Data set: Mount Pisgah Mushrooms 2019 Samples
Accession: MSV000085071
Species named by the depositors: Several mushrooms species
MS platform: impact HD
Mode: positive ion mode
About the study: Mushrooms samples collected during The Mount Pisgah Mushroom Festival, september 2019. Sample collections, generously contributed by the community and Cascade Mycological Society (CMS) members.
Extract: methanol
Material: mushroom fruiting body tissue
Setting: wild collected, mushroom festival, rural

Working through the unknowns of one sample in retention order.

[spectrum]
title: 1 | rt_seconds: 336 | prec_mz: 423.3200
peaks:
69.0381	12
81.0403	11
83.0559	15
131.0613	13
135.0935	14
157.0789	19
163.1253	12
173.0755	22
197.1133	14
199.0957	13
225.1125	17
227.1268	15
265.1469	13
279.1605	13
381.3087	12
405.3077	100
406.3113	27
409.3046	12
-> Neutral losses: H2O to 405.3077, C2H2O to 381.3087.

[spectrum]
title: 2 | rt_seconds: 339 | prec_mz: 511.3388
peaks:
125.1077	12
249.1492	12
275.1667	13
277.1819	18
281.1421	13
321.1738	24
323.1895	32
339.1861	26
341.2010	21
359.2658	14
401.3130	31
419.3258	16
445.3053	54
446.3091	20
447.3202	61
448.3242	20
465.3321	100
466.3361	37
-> Neutral losses: CH2O2 to 465.3321, CH2O2 + H2O to 447.3202. Low-mass fragments fit 125.1077 C7H13N2+.

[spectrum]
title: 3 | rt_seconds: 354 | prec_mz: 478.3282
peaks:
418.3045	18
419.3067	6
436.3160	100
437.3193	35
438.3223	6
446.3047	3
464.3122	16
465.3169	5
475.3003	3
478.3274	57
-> Neutral losses: C2H2O to 436.3160, C2H4O2 to 418.3045.
